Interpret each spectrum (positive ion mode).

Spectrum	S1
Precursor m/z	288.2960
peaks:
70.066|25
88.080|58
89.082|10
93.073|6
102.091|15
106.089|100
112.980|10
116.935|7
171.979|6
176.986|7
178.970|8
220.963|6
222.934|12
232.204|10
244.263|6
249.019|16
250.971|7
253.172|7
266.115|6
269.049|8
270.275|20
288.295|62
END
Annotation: Low-mass fragments fit 70.066 C4H8N+. Observed at 894 s.

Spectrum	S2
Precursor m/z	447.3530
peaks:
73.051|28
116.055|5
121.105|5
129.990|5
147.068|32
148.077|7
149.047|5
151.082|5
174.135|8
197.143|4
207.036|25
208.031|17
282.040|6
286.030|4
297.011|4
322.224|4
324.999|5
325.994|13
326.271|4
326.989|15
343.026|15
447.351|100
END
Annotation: Low-mass fragments fit 149.047 C6H5N4O+. Observed at 895 s.

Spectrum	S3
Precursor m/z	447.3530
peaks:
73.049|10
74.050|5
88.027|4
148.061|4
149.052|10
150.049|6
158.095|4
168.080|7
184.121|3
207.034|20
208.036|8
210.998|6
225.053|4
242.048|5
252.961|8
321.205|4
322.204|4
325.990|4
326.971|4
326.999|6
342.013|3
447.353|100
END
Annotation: No confident match or formula. Observed at 896 s.

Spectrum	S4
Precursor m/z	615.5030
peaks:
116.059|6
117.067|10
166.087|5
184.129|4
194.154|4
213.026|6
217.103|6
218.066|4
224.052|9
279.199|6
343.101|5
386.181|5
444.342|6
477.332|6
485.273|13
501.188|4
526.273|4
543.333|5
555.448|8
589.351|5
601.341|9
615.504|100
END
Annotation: Low-mass fragments fit 117.067 C4H9N2O2+. Observed at 908 s.

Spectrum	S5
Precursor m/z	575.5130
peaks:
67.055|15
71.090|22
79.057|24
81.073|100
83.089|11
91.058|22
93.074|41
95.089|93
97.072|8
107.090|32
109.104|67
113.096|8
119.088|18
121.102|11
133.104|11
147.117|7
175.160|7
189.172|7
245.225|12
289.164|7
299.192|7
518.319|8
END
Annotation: Low-mass fragments fit 121.102 C9H13+, 67.055 C5H7+. Observed at 909 s.

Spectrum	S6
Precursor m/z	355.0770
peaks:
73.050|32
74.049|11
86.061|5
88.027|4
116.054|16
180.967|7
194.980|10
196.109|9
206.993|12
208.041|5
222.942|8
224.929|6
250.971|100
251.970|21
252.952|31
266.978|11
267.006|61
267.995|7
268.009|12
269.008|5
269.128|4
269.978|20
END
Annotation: Likely inorganic or metal-containing ion. Estimated probability 0.80. Observed at 921 s.

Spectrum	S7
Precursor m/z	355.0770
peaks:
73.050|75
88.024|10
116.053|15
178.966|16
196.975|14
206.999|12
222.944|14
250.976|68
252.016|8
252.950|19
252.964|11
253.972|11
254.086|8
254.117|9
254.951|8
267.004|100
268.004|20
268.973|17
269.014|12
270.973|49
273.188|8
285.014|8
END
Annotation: Likely inorganic or metal-containing ion. A better scan would help confirm this. Estimated probability 0.78. Observed at 922 s.

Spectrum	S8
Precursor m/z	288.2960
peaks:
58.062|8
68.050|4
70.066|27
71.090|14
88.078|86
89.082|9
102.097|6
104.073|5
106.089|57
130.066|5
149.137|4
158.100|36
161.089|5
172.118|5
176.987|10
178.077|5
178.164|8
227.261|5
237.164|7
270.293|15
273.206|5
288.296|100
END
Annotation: Low-mass fragments fit 70.066 C4H8N+, 68.050 C4H6N+. Observed at 932 s.

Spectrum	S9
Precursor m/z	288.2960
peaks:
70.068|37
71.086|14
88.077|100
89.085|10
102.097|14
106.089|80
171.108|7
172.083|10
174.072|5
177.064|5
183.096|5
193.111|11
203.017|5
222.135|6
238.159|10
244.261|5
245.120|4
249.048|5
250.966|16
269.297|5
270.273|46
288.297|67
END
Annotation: Low-mass fragments fit 88.077 C4H10NO+, 71.086 C5H11+. Observed at 937 s.

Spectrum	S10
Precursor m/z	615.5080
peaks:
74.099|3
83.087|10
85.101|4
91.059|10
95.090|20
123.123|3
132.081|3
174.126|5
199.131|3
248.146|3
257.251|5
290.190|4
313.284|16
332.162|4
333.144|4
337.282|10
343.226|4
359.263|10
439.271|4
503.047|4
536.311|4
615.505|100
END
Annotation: Low-mass fragments fit 132.081 C9H10N+, 85.101 C6H13+, 83.087 C6H11+. Observed at 943 s.

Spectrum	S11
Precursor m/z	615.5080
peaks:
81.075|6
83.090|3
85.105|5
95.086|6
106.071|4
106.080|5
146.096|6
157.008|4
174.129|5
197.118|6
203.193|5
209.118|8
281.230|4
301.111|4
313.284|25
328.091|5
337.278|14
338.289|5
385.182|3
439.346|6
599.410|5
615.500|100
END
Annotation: Low-mass fragments fit 174.129 C12H16N+, 95.086 C7H11+. Observed at 943 s.

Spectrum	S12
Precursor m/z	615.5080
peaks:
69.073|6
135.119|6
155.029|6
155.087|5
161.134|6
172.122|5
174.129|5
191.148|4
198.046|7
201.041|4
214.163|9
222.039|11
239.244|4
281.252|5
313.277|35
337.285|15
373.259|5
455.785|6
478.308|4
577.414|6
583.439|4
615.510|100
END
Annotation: Low-mass fragments fit 174.129 C12H16N+, 161.134 C12H17+, 155.087 C12H11+. Observed at 944 s.

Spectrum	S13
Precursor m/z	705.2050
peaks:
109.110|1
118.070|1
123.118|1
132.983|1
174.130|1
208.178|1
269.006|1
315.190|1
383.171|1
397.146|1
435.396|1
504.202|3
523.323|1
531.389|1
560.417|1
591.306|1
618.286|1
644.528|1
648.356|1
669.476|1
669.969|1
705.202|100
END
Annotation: Ion formula probably C31H38NaO17+. A better scan would help confirm this. Observed at 974 s.

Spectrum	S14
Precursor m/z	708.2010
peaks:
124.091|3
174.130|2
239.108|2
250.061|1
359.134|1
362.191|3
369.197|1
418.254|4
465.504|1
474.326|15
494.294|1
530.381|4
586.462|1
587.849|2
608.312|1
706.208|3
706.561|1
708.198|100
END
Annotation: Unknown. Observed at 977 s.

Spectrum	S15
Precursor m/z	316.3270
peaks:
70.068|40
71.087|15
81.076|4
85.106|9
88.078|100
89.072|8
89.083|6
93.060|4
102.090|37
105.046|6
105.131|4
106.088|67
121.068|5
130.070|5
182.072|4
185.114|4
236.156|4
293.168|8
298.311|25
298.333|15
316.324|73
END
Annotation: Low-mass fragments fit 105.046 C6H5N2+, 89.072 C3H9N2O+, 71.087 C5H11+. Observed at 985 s.

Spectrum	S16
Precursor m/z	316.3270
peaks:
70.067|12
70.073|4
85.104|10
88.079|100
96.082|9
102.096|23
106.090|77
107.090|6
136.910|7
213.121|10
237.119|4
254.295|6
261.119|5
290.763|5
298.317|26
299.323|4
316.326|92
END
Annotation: Losses from the precursor: H2O to 298.317. Low-mass fragments fit 96.082 C6H10N+. Observed at 997 s.

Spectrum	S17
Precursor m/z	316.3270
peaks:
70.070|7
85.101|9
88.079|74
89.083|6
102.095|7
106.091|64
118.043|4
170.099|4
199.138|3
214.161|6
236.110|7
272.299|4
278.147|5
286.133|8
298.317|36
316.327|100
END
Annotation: Losses from the precursor: H2O to 298.317. Low-mass fragments fit 85.101 C6H13+. Observed at 998 s.

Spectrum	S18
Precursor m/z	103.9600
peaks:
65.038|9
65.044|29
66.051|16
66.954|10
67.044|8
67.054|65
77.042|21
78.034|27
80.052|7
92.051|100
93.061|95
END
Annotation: No confident match or formula. Observed at 998 s.

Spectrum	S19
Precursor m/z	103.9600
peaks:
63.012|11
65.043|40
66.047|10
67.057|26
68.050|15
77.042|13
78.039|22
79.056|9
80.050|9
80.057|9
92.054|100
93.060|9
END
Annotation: No annotation. Observed at 1000 s.

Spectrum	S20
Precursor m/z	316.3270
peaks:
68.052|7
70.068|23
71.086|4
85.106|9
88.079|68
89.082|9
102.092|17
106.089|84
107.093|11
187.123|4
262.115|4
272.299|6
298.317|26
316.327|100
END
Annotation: Losses from the precursor: H2O to 298.317. Low-mass fragments fit 102.092 C5H12NO+, 71.086 C5H11+. Observed at 1003 s.

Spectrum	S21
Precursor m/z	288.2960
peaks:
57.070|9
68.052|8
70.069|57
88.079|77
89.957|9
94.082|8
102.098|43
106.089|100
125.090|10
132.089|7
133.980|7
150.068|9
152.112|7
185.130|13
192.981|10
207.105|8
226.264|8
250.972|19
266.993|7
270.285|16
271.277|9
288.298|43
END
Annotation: Losses from the precursor: H2O to 270.285. Low-mass fragments fit 57.070 C4H9+. Observed at 1012 s.

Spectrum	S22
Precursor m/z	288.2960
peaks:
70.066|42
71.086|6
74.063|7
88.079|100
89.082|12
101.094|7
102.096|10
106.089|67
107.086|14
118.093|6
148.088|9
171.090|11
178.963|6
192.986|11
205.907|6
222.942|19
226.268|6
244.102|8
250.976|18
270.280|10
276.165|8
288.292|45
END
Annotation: Low-mass fragments fit 71.086 C5H11+. Observed at 1014 s.

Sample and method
Organism or sample type: Bacillus velezensis and Burkholderia glumae
MS platform: Xevo G2 Q-Tof
Preparation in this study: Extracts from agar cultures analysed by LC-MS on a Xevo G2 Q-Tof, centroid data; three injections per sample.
This injection: setting: co-culture zone, B. velezensis side; treatment: co-culture with B. glumae
Project: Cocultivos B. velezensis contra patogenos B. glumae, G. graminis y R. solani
Keywords: coculture
